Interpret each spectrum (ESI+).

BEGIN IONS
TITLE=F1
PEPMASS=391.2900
107.090 14
109.105 9
121.105 11
133.105 13
145.104 61
147.120 15
149.136 22
159.120 16
161.136 14
173.135 9 C13H17+
187.151 9
199.152 22
201.166 18 C15H21+
213.167 16 C16H21+
215.182 24 C16H23+
227.181 13 C17H23+
309.259 100 C23H33+ (loss of CH6O4)
310.263 29
319.245 10 C24H31+ (loss of H8O4)
337.254 23 C24H33O+ (loss of 3 H2O)
355.264 59 C24H35O2+ (loss of 2 H2O)
356.268 17
END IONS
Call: Ion C24H39O4+, likely [M+H]+ of C24H38O4; structure open. Likely class: Steroids and steroid derivatives. This scan alone may not settle the call. Elutes at 352 s.
Structure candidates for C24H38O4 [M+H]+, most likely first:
Apocholic acid, CC(CCC(=O)O)C1CCC2=C3CCC4CC(O)CCC4(C)C3CC(O)C21C, p=30%
CC(CCC(=O)O)C1CCC2C3CCC4CCCCC4(C)C3C(=O)C(O)C12C, p=7%
3beta-Hydroxy-11-oxo-5beta-cholan-24-oic Acid, CC(CCC(=O)O)C1CCC2C3CCC4CC(O)CCC4(C)C3C(=O)CC12C, p=5%
3a,7k-chenodeoxy-cholic-acid, CC(CCC(=O)O)C1CCC2C3C(=O)CC4CC(O)CCC4(C)C3CCC12C, p=4%
something else, p=54%

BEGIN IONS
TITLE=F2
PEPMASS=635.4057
563.377 19 C27H56NaO10+ (loss of C3H4O2)
564.380 6
565.381 1
635.398 100 C30H60NaO12+ (precursor)
END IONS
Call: Ion C30H60NaO12+, likely [M+Na]+ of C30H60O12; structure open. Another ion of the same compound would help confirm this. Elutes at 353 s.

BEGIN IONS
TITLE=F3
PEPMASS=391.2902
107.089 9
109.105 9
119.090 9
133.105 15
145.105 68
147.120 18
149.135 23
159.121 19
161.135 13
173.135 9
187.152 9
199.150 23 C15H19+
201.165 20 C15H21+
213.166 21 C16H21+
215.182 20 C16H23+
227.182 13 C17H23+
309.260 100 C23H33+ (loss of CH6O4)
310.262 26
319.245 10 C24H31+ (loss of H8O4)
337.254 24 C24H33O+ (loss of 3 H2O)
355.265 54 C24H35O2+ (loss of 2 H2O)
356.268 16
END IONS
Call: Ion C24H39O4+, likely [M+H]+ of C24H38O4; structure open. Likely class: Steroids and steroid derivatives. This scan alone may not settle the call. Elutes at 354 s.
Structure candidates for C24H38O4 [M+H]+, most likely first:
Apocholic acid, CC(CCC(=O)O)C1CCC2=C3CCC4CC(O)CCC4(C)C3CC(O)C21C, p=30%
CC(CCC(=O)O)C1CCC2C3CCC4CCCCC4(C)C3C(=O)C(O)C12C, p=7%
3beta-Hydroxy-11-oxo-5beta-cholan-24-oic Acid, CC(CCC(=O)O)C1CCC2C3CCC4CC(O)CCC4(C)C3C(=O)CC12C, p=5%
3a,7k-chenodeoxy-cholic-acid, CC(CCC(=O)O)C1CCC2C3C(=O)CC4CC(O)CCC4(C)C3CCC12C, p=4%
something else, p=54%

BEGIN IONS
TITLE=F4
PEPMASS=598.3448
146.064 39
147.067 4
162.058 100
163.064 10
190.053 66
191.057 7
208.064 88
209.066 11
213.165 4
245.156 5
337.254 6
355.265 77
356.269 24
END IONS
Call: Formula candidates: C31H52NO8S+ (score 0.13, explains 92%). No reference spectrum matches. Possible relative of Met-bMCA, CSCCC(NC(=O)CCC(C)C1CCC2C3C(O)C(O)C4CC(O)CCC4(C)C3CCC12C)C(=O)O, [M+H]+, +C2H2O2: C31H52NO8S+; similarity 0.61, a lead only. Elutes at 361 s.

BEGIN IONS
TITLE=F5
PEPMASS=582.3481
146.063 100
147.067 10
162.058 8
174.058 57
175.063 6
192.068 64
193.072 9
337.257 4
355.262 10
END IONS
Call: Formula candidates: C31H52NO7S+ (score 0.23, explains 92%). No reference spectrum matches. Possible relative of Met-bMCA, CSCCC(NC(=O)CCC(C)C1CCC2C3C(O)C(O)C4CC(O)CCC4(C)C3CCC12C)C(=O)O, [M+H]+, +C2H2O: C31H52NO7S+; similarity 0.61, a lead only. Elutes at 365 s.

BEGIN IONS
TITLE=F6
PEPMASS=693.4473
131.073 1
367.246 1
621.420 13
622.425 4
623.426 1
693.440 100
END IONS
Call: Ion C33H66NaO13+, likely [M+Na]+ of C33H66O13; structure open. Another ion of the same compound would help confirm this. Elutes at 365 s.

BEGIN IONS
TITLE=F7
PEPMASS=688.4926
103.079 14
117.095 9
131.074 100
132.077 6
175.136 6
189.115 13
247.156 11 C12H23O5+
621.419 37 C32H61O11+ (loss of CH9NO2)
END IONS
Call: Ion formula probably C33H70NO13+. This scan alone may not settle the call. Elutes at 367 s.

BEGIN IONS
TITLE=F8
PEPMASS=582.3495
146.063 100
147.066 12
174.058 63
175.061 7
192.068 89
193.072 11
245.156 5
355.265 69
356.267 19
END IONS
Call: Composition C34H48NO7+; not identified further. This scan alone may not settle the call. Elutes at 377 s.

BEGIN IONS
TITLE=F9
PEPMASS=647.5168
95.090 6
109.105 7
123.119 5
243.210 5 C18H27+
261.223 21 C18H29O+
262.230 4
279.234 100 C18H31O2+
280.238 23
297.244 28 C18H33O3+
298.248 6
357.280 4
END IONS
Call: Ion formula probably C36H71O9+. Elutes at 377 s.

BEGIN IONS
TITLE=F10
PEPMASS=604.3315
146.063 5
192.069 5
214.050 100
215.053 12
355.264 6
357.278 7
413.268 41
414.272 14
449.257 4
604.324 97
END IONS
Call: Ion formula probably C34H47NNaO7+. Elutes at 379 s.
Structure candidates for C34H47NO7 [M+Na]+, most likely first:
CC(CCC(=O)O)C1CCC2C3C(O)CC4CC(OC(=O)CC5C(=O)Nc6ccccc65)CCC4(C)C3CC(O)C12C (in silico), p=23%
something else, p=77%

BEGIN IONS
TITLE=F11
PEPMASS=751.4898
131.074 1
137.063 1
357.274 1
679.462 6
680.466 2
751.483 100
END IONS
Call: Ion formula probably C36H72NaO14+. Another ion of the same compound would help confirm this. Elutes at 382 s.

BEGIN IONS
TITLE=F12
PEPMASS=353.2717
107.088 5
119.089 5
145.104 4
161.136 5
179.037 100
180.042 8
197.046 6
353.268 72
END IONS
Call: Ion formula probably C21H37O4+. This scan alone may not settle the call. Much of the strong signal is not assigned to this ion. Elutes at 386 s.

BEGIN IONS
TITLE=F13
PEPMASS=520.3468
86.101 6
104.111 24
125.004 7
184.077 100 C12H10NO+
185.080 6
502.331 4 C26H49NO6P+ (loss of H2O)
520.342 18 C26H51NO7P+ (precursor)
END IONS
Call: Ion C26H51NO7P+, likely [M+H]+ of C26H50NO7P; structure open. Likely class: Glycerophospholipids. Elutes at 390 s.

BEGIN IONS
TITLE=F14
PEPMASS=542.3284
86.100 9
104.111 34
120.084 7
121.107 6
123.046 7 C7H7O2+
146.985 14 C4H4O4P+
166.088 4 C9H12NO2+
184.076 23
337.276 14
347.299 5 C23H39O2+
421.120 8
439.222 5 C21H37NaO6P+
442.490 4
483.248 100 C23H41NaO7P+ (loss of C3H9N)
484.255 27
485.260 9
504.347 7
540.321 4
542.325 23
END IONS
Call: Ion C26H50NNaO7P+, likely [M+Na]+ of C26H50NO7P; structure open. Likely class: Glycerophospholipids. Elutes at 392 s.

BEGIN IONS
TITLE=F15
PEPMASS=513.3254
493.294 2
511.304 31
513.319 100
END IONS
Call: Formula candidates: C24H50O9P+ (score 0.17, explains 93%). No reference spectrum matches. Elutes at 393 s.

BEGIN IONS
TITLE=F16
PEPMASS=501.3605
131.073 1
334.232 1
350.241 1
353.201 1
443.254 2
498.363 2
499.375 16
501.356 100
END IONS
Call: Ion formula probably C29H50NaO5+. Another ion of the same compound would help confirm this. Elutes at 413 s.

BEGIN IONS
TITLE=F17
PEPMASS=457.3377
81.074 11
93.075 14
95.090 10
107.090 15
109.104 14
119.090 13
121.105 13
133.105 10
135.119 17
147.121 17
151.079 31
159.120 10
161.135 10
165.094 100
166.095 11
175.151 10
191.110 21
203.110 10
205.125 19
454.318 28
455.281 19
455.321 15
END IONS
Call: Ion formula probably C29H45O4+. This scan alone may not settle the call. Much of the strong signal is not assigned to this ion. Elutes at 419 s.

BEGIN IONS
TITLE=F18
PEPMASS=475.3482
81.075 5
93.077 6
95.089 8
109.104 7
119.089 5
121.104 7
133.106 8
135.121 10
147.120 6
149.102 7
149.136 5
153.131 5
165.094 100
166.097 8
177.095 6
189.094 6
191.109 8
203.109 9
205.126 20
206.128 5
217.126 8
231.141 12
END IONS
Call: Ion formula probably C29H47O5+. Another ion of the same compound would help confirm this. Much of the strong signal is not assigned to this ion. Elutes at 420 s.

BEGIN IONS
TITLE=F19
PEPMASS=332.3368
91.059 65
92.061 5
119.089 4
240.271 91 C16H34N+ (loss of C7H8)
241.277 18
332.334 100 C23H42N+ (precursor)
END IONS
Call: [M]+ of C23H42N; a weak lead is Benzyl-dimethyl-tetradecylammonium, CCCCCCCCCCCCCC[N+](C)(C)Cc1ccccc1 or something close to it. Elutes at 423 s.
Structure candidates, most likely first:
Benzyl-dimethyl-tetradecylammonium, CCCCCCCCCCCCCC[N+](C)(C)Cc1ccccc1 as [M]+, p=36%
N-benzylhexadecan-1-amine, CCCCCCCCCCCCCCCCNCc1ccccc1 as [M+H]+, p=3%
something else, p=61%

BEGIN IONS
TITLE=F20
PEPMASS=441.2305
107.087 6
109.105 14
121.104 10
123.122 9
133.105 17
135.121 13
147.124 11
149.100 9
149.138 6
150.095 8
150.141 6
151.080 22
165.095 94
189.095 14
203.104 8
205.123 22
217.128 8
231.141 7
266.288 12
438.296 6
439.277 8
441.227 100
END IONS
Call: Ion formula probably C24H34NaO6+. This scan alone may not settle the call. Much of the strong signal is not assigned to this ion. Elutes at 423 s.

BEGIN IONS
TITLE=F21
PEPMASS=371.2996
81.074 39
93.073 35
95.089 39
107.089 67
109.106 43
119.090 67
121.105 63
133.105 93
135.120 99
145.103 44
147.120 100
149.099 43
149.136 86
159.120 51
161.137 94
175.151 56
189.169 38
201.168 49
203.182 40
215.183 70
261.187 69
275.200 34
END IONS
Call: Ion formula probably C25H39O2+. This scan alone may not settle the call. Much of the strong signal is not assigned to this ion. Elutes at 424 s.

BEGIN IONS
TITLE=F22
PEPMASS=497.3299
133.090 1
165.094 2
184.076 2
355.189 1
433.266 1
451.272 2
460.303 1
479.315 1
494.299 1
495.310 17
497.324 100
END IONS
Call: Ion formula probably C29H46NaO5+. This scan alone may not settle the call. Elutes at 425 s.

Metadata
Sample origin: Mus musculus
MS platform: impact
Time: day 3 post-infection
Infection phase: post
Health: healthy
Method: LC-MS C18 positive ESI, maXis Impact
Latitude and longitude as deposited: 32.84 N, 117.26 W
Extract: 50% methanol
Treatment: uninfected control
Material: feces
Tags: Chagas, fecal, Trypanosoma cruzi
